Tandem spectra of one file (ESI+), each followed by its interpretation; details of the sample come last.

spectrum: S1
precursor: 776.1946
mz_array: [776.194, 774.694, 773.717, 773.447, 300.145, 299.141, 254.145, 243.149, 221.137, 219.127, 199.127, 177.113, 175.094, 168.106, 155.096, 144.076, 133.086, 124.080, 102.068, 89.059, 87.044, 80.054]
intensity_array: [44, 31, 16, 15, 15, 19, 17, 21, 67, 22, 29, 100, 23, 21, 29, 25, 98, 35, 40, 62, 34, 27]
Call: Low-mass fragments fit 89.059 C4H9O2+, 87.044 C4H7O2+. Commonly read as 89.059 (polyethylene glycol unit), though other structures fit. RT 4.2 min.

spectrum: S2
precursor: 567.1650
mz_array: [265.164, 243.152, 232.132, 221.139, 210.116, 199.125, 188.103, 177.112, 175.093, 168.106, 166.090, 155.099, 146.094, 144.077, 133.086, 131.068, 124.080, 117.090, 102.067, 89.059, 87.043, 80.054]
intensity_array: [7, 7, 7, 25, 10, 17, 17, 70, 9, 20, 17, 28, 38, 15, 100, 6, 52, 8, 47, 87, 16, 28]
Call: Low-mass fragments fit 89.059 C4H9O2+, 87.043 C4H7O2+. Commonly read as 89.059 (polyethylene glycol unit), though other structures fit. RT 4.3 min.

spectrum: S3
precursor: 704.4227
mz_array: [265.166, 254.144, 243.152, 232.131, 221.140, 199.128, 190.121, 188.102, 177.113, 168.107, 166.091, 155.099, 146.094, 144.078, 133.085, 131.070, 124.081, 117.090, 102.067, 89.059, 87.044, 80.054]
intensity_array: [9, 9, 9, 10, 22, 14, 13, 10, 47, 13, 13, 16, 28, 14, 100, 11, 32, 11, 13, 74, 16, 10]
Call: Low-mass fragments fit 89.059 C4H9O2+, 87.044 C4H7O2+. Commonly read as 89.059 (polyethylene glycol unit), though other structures fit. RT 4.3 min.

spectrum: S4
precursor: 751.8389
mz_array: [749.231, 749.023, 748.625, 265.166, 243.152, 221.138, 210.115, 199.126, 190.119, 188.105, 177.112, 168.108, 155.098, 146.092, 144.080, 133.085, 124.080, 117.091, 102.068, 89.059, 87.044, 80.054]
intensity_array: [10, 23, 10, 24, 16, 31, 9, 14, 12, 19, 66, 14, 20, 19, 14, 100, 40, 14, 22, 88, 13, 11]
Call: Low-mass fragments fit 89.059 C4H9O2+, 87.044 C4H7O2+. Commonly read as 89.059 (polyethylene glycol unit), though other structures fit. RT 4.3 min.

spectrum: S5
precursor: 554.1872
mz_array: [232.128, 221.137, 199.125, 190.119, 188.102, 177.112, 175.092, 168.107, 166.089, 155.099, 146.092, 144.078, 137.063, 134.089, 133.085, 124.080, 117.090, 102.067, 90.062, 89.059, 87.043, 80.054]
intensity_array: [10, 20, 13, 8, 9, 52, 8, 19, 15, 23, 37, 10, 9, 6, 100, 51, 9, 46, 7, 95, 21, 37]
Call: Low-mass fragments fit 89.059 C4H9O2+, 87.043 C4H7O2+. Commonly read as 89.059 (polyethylene glycol unit), though other structures fit. RT 4.4 min.

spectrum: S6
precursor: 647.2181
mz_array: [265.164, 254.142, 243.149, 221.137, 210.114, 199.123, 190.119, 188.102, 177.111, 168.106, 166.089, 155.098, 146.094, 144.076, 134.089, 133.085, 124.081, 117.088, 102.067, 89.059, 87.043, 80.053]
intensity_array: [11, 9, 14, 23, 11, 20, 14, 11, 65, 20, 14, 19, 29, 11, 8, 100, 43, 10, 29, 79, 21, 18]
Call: Low-mass fragments fit 144.076 C5H10N3O2+, 89.059 C4H9O2+. Commonly read as 89.059 (polyethylene glycol unit), though other structures fit. RT 4.4 min.

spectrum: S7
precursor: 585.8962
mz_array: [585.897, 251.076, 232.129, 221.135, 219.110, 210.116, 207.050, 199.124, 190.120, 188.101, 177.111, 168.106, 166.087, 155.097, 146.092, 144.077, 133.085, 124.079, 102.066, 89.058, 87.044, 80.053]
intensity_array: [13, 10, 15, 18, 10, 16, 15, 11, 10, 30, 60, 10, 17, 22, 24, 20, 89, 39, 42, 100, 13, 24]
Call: Low-mass fragments fit 146.092 C5H12N3O2+, 87.044 C4H7O2+. RT 4.4 min.

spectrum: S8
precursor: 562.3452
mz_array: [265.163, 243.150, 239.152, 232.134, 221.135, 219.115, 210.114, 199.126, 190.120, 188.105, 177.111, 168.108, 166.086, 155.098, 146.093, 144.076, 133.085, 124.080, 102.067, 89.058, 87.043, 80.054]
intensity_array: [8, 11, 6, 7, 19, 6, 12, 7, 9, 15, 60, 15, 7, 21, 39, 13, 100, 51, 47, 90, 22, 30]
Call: Ion formula probably C24H52NO13+. RT 4.4 min.
Peak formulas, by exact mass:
87.043 C4H7O2+
89.058 C4H9O2+
133.085 C6H13O3+
166.086 C9H12NO2+
177.111 C8H17O4+
219.115 C17H15+
232.134 C14H18NO2+
265.163 C12H25O6+
Possible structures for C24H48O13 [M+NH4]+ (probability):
COC(=O)CCOCCOCCOCCOCCOCCOCCOCCOCCOCCOCCO 0.18
CCOC(=O)COCCOCCOCCOCCOCCOCCOCCOCCOCCOCCO (in silico) 0.05
none of these 0.77

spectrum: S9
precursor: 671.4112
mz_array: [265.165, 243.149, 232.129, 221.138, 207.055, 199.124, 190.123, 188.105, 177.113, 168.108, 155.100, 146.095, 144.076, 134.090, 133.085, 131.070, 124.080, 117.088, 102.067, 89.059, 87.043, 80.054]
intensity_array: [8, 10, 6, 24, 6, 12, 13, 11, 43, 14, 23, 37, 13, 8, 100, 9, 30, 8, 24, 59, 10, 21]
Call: Low-mass fragments fit 144.076 C5H10N3O2+, 89.059 C4H9O2+. Commonly read as 89.059 (polyethylene glycol unit), though other structures fit. RT 4.4 min.

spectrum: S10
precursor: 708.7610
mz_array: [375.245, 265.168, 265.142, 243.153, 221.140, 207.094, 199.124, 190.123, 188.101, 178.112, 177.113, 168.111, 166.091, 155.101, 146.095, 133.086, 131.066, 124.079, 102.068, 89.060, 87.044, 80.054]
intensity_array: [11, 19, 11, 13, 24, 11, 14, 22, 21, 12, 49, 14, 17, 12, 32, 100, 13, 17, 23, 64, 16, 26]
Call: Low-mass fragments fit 89.060 C4H9O2+, 87.044 C4H7O2+. Commonly read as 89.060 (polyethylene glycol unit), though other structures fit. RT 4.4 min.

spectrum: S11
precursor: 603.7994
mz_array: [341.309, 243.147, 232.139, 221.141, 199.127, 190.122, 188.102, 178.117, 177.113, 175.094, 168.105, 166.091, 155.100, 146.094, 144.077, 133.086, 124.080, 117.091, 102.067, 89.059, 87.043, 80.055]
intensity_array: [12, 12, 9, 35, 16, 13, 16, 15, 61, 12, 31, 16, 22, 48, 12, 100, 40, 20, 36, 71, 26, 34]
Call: Low-mass fragments fit 89.059 C4H9O2+, 87.043 C4H7O2+. Commonly read as 89.059 (polyethylene glycol unit), though other structures fit. RT 4.4 min.

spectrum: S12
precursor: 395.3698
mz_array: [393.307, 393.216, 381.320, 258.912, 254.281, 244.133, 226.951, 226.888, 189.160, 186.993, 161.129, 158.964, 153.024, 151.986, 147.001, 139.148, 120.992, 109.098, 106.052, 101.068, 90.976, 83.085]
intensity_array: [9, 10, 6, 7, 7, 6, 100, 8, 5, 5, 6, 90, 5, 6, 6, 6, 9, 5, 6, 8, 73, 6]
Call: Low-mass fragments fit 139.148 C10H19+, 83.085 C6H11+. RT 9.8 min.

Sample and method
Organism: Homo sapiens
MS platform: impact
Method: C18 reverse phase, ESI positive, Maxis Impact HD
Clinical group: healthy
Extract: ethanol-water (9:1)
Time: day 6
Material: feces
Study: Malawi Legume Study
Accession: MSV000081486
